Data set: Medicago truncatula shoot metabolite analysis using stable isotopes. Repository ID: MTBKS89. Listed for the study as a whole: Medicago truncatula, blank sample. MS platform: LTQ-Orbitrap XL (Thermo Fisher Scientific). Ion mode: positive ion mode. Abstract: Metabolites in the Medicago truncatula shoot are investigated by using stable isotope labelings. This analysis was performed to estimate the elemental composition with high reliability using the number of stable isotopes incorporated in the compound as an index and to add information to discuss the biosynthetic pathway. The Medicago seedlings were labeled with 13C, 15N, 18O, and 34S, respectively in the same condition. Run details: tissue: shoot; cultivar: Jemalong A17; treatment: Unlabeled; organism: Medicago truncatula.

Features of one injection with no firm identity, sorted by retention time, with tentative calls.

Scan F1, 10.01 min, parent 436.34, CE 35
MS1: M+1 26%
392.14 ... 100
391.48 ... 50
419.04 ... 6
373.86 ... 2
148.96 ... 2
Best ion formula, uncertain: C26H46NO4+. The call may need more than this one scan.

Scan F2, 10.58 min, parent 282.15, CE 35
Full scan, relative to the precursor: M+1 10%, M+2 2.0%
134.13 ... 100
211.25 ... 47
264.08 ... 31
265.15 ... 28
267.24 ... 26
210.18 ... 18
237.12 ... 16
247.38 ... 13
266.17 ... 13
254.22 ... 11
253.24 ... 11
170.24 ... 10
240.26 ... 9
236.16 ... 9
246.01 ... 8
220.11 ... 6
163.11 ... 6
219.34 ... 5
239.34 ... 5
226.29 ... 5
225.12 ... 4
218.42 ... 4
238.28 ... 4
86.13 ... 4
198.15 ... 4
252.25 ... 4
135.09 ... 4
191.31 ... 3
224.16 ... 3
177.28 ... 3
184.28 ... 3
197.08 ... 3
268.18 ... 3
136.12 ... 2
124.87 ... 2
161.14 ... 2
Best ion formula, uncertain: C11H24NO7+. The call may need more than this one scan.

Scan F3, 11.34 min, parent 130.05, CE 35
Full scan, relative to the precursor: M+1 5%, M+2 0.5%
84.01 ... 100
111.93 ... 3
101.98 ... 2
Best ion formula, uncertain: C5H8NO3+. The call may need more than this one scan.
Candidates, with the chance of each: Pyroglutamic acid, O=C1CCC(C(=O)O)N1 as [M+H]+ (0.15); glutamic acid, NC(CCC(=O)O)C(=O)O as [M+H-H2O]+ (0.07); something else (0.78)

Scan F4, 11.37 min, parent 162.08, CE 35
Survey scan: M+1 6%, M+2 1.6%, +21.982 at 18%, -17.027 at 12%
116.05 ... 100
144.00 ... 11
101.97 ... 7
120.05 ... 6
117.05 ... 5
Best ion formula, uncertain: C6H12NO4+. The call may need more than this one scan.

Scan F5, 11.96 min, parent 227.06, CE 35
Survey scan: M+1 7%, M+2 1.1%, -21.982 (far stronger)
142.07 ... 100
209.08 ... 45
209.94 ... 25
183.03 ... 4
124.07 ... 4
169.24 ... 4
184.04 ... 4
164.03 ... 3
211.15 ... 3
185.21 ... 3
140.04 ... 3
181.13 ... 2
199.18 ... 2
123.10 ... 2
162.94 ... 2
Best ion formula, uncertain: C13H11N2S+. The call may need more than this one scan.

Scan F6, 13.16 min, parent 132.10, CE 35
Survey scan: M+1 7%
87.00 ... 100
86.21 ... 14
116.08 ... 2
Best ion formula, uncertain: C6H14NO2+. The call may need more than this one scan.

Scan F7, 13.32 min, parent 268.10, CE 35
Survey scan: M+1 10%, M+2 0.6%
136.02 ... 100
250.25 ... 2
Best ion formula, uncertain: C10H14N5O4+. The call may need more than this one scan.

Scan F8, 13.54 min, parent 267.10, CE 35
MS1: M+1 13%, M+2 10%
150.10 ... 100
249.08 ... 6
Best ion formula, uncertain: C12H15N2O5+. The call may need more than this one scan.

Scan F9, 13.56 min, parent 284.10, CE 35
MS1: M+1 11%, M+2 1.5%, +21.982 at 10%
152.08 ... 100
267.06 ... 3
Best ion formula, uncertain: C10H14N5O5+. The call may need more than this one scan.

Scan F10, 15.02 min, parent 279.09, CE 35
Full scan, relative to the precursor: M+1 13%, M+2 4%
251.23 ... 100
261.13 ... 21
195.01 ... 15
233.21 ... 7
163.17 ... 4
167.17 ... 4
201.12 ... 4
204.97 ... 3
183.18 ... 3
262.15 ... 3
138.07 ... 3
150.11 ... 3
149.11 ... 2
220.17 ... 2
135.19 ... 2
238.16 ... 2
Best ion formula, uncertain: C18H16OP+. The call may need more than this one scan.

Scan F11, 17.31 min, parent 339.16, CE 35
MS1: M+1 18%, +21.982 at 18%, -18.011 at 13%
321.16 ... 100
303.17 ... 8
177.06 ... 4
Best ion formula, uncertain: C16H23N2O6+. The call may need more than this one scan.

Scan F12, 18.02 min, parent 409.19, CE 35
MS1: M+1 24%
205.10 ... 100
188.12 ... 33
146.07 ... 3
Best ion formula, uncertain: C22H25N4O4+. The call may need more than this one scan.

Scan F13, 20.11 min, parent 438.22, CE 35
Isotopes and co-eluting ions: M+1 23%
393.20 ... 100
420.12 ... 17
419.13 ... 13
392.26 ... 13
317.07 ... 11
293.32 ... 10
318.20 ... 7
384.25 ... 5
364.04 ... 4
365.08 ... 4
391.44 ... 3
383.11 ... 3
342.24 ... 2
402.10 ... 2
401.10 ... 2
Best ion formula, uncertain: C24H33NNaO5+. The call may need more than this one scan.

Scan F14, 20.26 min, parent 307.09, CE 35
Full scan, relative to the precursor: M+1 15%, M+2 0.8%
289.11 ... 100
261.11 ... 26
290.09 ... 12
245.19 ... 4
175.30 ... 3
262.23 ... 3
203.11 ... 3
Best ion formula, uncertain: C17H16NaO4+. The call may need more than this one scan.

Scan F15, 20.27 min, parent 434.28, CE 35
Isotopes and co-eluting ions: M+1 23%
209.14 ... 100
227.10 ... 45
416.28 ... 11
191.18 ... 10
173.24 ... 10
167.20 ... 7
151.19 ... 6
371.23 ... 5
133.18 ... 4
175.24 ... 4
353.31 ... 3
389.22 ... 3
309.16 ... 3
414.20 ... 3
Best ion formula, uncertain: C21H40NO8+. The call may need more than this one scan.
